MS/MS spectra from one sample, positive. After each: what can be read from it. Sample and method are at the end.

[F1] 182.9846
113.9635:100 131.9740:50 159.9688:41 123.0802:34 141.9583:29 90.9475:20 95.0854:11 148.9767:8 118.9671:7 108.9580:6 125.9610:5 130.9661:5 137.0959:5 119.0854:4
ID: Reads as inorganic or metal-containing ion. A better scan would help confirm this. Confidence 0.78. Elutes at 7.0 min.

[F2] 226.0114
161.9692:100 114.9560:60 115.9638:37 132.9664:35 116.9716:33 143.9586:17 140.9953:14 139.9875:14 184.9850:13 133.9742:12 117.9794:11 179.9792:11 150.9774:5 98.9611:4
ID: Reads as inorganic or metal-containing ion. Confidence 0.80. Elutes at 7.8 min.

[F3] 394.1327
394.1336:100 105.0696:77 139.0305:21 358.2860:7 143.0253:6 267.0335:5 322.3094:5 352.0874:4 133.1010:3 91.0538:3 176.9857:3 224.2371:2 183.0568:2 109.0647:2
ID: Small ions: 105.0696 C8H9+. Ranked ion formulas (unconfirmed): C21H26Cl2NO2+ (85% of fragment height). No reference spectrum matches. Elutes at 6.8 min.

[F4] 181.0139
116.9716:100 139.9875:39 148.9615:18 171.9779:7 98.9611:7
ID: Reads as inorganic or metal-containing ion. Confidence 0.80. Elutes at 7.9 min.

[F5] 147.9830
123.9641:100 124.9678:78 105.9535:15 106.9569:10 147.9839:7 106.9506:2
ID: Reads as inorganic or metal-containing ion. Confidence 0.80. Elutes at 7.0 min.

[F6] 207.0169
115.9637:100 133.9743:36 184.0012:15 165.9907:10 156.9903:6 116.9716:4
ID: Reads as inorganic or metal-containing ion. A better scan would help confirm this. Confidence 0.78. Elutes at 7.8 min.

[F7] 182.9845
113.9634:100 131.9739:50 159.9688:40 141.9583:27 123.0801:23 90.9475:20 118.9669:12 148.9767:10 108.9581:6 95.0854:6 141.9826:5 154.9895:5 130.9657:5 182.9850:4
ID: Reads as inorganic or metal-containing ion. Confidence 0.80. Elutes at 7.5 min.

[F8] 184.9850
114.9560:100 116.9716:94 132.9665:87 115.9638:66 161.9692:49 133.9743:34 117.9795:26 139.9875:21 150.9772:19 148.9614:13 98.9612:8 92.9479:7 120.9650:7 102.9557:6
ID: Reads as inorganic or metal-containing ion. Confidence 0.80. Elutes at 7.8 min.

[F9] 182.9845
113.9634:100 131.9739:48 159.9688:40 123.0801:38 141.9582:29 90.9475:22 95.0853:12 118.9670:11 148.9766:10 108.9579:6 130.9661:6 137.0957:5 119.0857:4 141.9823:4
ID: Reads as inorganic or metal-containing ion. Confidence 0.80. Elutes at 7.2 min.

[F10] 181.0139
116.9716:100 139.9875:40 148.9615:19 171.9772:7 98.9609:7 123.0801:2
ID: Reads as inorganic or metal-containing ion. Confidence 0.80. Elutes at 7.8 min.

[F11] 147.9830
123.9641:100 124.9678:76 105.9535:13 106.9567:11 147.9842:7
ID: Reads as inorganic or metal-containing ion. Confidence 0.80. Elutes at 7.1 min.

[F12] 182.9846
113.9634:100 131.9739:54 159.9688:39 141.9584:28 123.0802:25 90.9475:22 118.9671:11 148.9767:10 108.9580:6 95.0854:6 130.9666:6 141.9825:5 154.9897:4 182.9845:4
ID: Reads as inorganic or metal-containing ion. Confidence 0.80. Elutes at 7.4 min.

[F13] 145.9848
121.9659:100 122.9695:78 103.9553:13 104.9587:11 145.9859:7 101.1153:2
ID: Reads as inorganic or metal-containing ion. Confidence 0.80. Elutes at 7.2 min.

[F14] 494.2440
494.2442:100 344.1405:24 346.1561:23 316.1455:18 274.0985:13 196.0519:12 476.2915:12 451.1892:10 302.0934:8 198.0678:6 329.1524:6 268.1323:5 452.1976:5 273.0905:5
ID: Mass differences fit C3H6 to 452.1976. Ranked ion formulas (unconfirmed): C29H37NO4P+ (94% of fragment height). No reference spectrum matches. Elutes at 6.9 min.

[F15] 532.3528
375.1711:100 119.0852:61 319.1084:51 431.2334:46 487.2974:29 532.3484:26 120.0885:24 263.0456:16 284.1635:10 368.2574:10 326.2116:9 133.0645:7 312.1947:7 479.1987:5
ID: Best ion formula, uncertain: C31H48NO6+. The selected precursor is its M+2 isotope peak. Elutes at 6.6 min.

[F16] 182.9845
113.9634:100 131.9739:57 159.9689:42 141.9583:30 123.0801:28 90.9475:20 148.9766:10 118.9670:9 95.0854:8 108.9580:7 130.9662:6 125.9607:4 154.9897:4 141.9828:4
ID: Reads as iron adduct ion (FeC5H7N2O2+). A better scan would help confirm this. Confidence 0.89. Elutes at 7.3 min.

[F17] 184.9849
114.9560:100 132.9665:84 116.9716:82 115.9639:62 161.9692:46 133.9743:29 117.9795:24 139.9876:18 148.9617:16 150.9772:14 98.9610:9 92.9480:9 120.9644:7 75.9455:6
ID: Reads as inorganic or metal-containing ion. Confidence 0.80. Elutes at 7.9 min.

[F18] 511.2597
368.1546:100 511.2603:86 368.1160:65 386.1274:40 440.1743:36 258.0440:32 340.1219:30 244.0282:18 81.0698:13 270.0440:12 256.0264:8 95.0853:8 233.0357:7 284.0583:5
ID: Small ions: 95.0853 C7H11+, 81.0698 C6H9+. No confident formula. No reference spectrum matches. Elutes at 7.5 min.

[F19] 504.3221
375.1710:100[C21H28O4P+] 431.2333:47[C25H36O4P+ (C4H11N lost)] 319.1082:41[C17H20O4P+] 487.2960:30[C29H44O4P+ (NH3 lost)] 263.0458:18[C13H12O4P+] 310.2807:11 255.2310:8 309.2774:8
ID: Tentatively CC(C)(C)c1cc2c(c(C(C)(C)C)c1)OP(=O)(O)Oc1c(cc(C(C)(C)C)cc1C(C)(C)C)C2 (C29H43O4P, [M+NH4]+). Confidence 0.63. Elutes at 6.8 min.
Chance of each structure for C29H43O4P [M+NH4]+: CC(C)(C)c1cc2c(c(C(C)(C)C)c1)OP(=O)(O)Oc1c(cc(C(C)(C)C)cc1C(C)(C)C)C2 (0.63) | other (0.37)

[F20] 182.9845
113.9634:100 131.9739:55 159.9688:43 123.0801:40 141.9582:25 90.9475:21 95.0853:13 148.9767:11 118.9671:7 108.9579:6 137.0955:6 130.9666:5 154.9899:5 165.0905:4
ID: Reads as inorganic or metal-containing ion. Confidence 0.80. Elutes at 6.9 min.

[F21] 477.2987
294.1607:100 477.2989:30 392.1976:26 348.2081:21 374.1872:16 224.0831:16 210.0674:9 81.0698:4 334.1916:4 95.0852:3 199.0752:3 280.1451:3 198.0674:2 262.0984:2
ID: Ranked ion formulas (unconfirmed): C31H41O4+ (100% of fragment height). Top candidate: [M+H]+ of C31H40O4. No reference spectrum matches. Elutes at 7.2 min.

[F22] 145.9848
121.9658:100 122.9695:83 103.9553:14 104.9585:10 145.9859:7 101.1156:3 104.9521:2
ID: Reads as inorganic or metal-containing ion. Confidence 0.80. Elutes at 6.9 min.

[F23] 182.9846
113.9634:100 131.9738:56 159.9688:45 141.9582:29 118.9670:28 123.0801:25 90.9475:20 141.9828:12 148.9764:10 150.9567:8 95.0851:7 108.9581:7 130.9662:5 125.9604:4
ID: Reads as inorganic or metal-containing ion. Confidence 0.80. Elutes at 7.6 min.

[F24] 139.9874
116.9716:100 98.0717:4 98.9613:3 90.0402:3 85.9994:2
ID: Reads as inorganic or metal-containing ion. A better scan would help confirm this. Confidence 0.78. Elutes at 7.4 min.

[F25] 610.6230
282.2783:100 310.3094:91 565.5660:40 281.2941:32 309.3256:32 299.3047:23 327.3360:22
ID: Mass differences fit C2H7N to 565.5660. Ranked ion formulas (unconfirmed): C38H80N3O2+ (98% of fragment height). Top candidate: [M+H]+ of C38H79N3O2. Assuming C38H80N3O2+: assigned ions: 565.5660 C36H73N2O2+, 327.3360 C20H43N2O+, 310.3094 C20H40NO+, 309.3256 C20H41N2+, 299.3047 C18H39N2O+, 282.2783 C18H36NO+, 281.2941 C18H37N2+. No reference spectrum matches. Elutes at 8.0 min.

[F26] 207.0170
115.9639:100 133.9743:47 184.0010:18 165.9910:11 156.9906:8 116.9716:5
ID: Reads as inorganic or metal-containing ion. A better scan would help confirm this. Confidence 0.78. Elutes at 7.9 min.

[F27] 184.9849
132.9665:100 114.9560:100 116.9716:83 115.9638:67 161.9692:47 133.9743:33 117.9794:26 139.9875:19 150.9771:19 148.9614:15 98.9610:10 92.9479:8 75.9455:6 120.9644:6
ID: Reads as inorganic or metal-containing ion. Confidence 0.80. Elutes at 7.7 min.

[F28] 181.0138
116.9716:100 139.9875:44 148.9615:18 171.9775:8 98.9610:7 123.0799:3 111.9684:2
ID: Reads as inorganic or metal-containing ion. Confidence 0.80. Elutes at 7.8 min.

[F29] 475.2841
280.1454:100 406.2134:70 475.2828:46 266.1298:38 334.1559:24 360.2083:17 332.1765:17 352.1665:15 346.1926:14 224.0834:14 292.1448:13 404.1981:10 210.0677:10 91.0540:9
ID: Small ions: 91.0540 C7H7+. Ranked ion formulas (unconfirmed): C31H39O4+ (100% of fragment height). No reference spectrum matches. Elutes at 7.1 min.

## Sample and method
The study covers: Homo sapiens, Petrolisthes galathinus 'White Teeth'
Instrument: Q Exactive
Extract: methanol-water (1:1)
Method: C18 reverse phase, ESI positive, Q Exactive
Dataset: phase2 1000 teeth
Repository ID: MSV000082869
